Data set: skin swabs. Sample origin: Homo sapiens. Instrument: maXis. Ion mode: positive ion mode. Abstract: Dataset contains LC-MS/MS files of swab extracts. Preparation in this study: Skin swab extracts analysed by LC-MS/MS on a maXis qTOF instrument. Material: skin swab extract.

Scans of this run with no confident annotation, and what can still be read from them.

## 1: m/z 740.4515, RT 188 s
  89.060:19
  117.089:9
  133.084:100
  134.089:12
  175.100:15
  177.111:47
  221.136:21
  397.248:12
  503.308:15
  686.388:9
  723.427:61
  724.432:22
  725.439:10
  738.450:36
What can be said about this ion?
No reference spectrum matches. No formula scored well. Mass differences fit NH3 to 723.427. Fragments with one fitting formula: 89.060 C4H9O2+. Commonly read as 89.060 (polyethylene glycol unit), though other structures fit.

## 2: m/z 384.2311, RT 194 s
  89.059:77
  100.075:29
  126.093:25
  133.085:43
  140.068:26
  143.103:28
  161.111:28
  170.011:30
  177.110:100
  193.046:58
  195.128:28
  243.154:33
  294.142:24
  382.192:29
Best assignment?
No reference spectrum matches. No formula scored well. Fragments with one fitting formula: 126.093 C7H12NO+, 89.059 C4H9O2+. Commonly read as 89.059 (polyethylene glycol unit), though other structures fit.

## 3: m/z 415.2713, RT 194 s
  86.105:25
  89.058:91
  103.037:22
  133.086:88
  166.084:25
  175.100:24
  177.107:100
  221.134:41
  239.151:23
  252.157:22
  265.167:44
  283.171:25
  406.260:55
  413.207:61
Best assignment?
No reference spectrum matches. No formula scored well. Fragments with one fitting formula: 103.037 C4H7O3+, 89.058 C4H9O2+. Commonly read as 89.058 (polyethylene glycol unit), though other structures fit.

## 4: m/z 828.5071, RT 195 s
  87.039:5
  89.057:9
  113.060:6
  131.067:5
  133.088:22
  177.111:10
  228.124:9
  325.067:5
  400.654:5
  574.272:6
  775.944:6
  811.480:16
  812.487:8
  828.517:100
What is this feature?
Best ion formula, uncertain: C36H78NO19+. A better scan would help confirm this.

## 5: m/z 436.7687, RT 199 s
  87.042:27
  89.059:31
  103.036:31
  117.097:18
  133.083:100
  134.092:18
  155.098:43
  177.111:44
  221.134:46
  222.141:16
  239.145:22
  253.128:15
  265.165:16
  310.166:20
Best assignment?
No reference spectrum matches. No formula scored well. Fragments with one fitting formula: 89.059 C4H9O2+, 87.042 C4H7O2+. Commonly read as 89.059 (polyethylene glycol unit), though other structures fit.

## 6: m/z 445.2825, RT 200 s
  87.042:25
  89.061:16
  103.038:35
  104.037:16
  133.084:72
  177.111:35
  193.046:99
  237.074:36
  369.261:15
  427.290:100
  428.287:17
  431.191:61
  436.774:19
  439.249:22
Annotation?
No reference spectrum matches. No formula scored well. Fragments with one fitting formula: 103.038 C4H7O3+, 89.061 C4H9O2+. Commonly read as 89.061 (polyethylene glycol unit), though other structures fit.

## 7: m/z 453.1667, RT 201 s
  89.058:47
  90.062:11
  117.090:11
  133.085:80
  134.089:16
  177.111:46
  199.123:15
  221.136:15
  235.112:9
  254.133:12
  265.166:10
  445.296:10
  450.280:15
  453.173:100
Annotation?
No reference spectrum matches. No formula scored well. Fragments with one fitting formula: 89.058 C4H9O2+. Commonly read as 89.058 (polyethylene glycol unit), though other structures fit.

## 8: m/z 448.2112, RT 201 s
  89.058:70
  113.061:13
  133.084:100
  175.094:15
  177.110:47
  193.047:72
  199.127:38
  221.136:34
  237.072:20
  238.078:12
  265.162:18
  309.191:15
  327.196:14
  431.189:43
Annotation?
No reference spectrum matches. No formula scored well. Fragments with one fitting formula: 89.058 C4H9O2+. Commonly read as 89.058 (polyethylene glycol unit), though other structures fit.

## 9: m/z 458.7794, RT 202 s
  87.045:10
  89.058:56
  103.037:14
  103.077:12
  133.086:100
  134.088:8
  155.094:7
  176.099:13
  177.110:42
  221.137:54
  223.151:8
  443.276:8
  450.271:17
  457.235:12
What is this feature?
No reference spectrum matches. No formula scored well. Fragments with one fitting formula: 89.058 C4H9O2+, 87.045 C4H7O2+. Commonly read as 89.058 (polyethylene glycol unit), though other structures fit.

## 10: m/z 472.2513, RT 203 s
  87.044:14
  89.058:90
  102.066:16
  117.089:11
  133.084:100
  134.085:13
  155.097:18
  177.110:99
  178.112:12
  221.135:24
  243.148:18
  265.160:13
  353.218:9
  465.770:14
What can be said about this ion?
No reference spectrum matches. No formula scored well. Fragments with one fitting formula: 89.058 C4H9O2+, 87.044 C4H7O2+. Commonly read as 89.058 (polyethylene glycol unit), though other structures fit.

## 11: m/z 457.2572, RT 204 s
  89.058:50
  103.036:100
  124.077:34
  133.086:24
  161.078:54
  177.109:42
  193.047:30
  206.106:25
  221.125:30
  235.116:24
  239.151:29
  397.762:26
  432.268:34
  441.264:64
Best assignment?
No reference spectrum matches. No formula scored well. Fragments with one fitting formula: 89.058 C4H9O2+. Commonly read as 89.058 (polyethylene glycol unit), though other structures fit.

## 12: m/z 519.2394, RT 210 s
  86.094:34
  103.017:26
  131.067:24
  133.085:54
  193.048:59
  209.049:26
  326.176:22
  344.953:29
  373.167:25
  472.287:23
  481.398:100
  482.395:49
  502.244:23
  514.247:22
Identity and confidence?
Best ion formula, uncertain: C24H39O12+. This ion alone may not settle the call. Some main peaks are unassigned, so the spectrum may be mixed.

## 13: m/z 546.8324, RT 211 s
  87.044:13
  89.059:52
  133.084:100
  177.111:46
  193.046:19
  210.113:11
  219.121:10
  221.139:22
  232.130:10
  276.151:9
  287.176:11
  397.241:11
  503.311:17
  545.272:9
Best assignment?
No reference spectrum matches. No formula scored well. Fragments with one fitting formula: 89.059 C4H9O2+, 87.044 C4H7O2+. Commonly read as 89.059 (polyethylene glycol unit), though other structures fit.

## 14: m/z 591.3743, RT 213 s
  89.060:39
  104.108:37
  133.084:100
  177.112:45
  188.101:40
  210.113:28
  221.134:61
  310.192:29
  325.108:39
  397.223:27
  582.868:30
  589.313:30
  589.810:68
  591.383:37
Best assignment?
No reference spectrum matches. No formula scored well. Fragments with one fitting formula: 104.108 C5H14NO+, 89.060 C4H9O2+. Commonly read as 104.108 (choline), 89.060 (polyethylene glycol unit), though other structures fit.

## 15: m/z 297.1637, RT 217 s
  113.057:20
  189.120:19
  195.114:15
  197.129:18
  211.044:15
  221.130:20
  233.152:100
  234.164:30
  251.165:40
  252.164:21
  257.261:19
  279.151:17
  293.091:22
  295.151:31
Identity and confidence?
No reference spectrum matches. No formula scored well. Mass differences fit H2O to 279.151.

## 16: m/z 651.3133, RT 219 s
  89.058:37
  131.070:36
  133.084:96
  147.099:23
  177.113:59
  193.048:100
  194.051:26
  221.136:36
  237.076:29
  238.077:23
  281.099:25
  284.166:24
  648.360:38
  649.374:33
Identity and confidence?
Best ion formula, uncertain: C30H51O15+. This ion alone may not settle the call. Confidence 0.56.
Annotated peaks: 237.076: C12H13O5+; 221.136: C10H21O5+; 193.048: C10H9O4+; 177.113: C8H17O4+; 133.084: C6H13O3+; 131.070: C6H11O3+; 89.058: C4H9O2+

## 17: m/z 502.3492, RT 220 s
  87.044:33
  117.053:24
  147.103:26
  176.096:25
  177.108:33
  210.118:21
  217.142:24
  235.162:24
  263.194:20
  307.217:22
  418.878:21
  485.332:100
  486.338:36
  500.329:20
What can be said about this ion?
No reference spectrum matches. No formula scored well. Fragments with one fitting formula: 117.053 C5H9O3+, 87.044 C4H7O2+.

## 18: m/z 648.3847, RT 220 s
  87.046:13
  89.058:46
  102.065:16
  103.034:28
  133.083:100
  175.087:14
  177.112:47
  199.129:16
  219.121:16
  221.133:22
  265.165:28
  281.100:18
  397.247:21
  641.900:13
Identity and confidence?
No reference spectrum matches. No formula scored well. Fragments with one fitting formula: 89.058 C4H9O2+, 87.046 C4H7O2+. Commonly read as 89.058 (polyethylene glycol unit), though other structures fit.

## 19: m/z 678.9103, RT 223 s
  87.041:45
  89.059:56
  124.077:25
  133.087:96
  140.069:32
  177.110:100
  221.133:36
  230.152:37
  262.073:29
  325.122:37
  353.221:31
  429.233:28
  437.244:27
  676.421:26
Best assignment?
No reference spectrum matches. No formula scored well. Fragments with one fitting formula: 89.059 C4H9O2+. Commonly read as 89.059 (polyethylene glycol unit), though other structures fit.

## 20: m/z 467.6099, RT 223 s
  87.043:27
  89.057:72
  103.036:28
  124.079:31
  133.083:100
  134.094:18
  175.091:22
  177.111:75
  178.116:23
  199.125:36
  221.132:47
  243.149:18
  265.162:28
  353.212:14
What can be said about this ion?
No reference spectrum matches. No formula scored well. Fragments with one fitting formula: 87.043 C4H7O2+.

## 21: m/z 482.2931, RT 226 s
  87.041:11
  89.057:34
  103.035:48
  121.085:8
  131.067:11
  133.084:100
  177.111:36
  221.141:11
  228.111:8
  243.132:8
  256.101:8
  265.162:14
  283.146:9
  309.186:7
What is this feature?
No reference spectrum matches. No formula scored well. Fragments with one fitting formula: 121.085 C5H13O3+.

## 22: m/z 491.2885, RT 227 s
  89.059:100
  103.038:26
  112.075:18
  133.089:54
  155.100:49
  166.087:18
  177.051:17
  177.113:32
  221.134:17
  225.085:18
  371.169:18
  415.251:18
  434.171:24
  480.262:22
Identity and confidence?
Best ion formula, uncertain: C24H43O10+. A better scan would help confirm this. Some main peaks are unassigned, so the spectrum may be mixed.

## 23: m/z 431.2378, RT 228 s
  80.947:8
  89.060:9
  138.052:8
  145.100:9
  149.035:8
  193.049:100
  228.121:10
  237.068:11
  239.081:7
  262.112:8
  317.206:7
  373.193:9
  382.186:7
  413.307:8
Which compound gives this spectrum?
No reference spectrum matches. No formula scored well. Fragments with one fitting formula: 89.060 C4H9O2+.

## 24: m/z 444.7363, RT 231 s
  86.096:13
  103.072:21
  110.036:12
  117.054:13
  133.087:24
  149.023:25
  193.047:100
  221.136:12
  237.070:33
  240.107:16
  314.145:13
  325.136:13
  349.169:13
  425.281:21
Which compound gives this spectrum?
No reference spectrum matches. No formula scored well. Fragments with one fitting formula: 117.054 C5H9O3+, 86.096 C5H12N+.

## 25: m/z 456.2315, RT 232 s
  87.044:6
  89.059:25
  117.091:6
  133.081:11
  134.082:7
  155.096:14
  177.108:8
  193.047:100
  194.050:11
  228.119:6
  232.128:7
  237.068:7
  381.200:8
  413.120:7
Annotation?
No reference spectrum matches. No formula scored well. Fragments with one fitting formula: 89.059 C4H9O2+, 87.044 C4H7O2+. Commonly read as 89.059 (polyethylene glycol unit), though other structures fit.

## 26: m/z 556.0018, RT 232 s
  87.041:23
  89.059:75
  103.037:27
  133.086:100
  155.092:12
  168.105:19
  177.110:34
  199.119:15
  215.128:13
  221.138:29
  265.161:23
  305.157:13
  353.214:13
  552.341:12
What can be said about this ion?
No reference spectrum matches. No formula scored well. Fragments with one fitting formula: 103.037 C4H7O3+, 89.059 C4H9O2+. Commonly read as 89.059 (polyethylene glycol unit), though other structures fit.

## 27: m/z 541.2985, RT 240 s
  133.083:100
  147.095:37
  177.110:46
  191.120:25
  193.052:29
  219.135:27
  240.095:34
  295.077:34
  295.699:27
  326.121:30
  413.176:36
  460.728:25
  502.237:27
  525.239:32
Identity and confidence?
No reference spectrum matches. No formula scored well.

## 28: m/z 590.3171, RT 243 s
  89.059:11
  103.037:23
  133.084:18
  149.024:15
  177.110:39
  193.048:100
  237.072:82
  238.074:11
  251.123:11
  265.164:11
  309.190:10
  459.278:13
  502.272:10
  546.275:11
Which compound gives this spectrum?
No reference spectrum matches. No formula scored well. Fragments with one fitting formula: 103.037 C4H7O3+, 89.059 C4H9O2+.

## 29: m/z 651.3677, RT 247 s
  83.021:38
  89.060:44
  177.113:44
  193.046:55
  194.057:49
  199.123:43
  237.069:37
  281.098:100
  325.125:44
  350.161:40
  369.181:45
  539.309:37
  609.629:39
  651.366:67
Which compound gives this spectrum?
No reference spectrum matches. No formula scored well. Fragments with one fitting formula: 89.060 C4H9O2+. Commonly read as 89.060 (polyethylene glycol unit), though other structures fit.
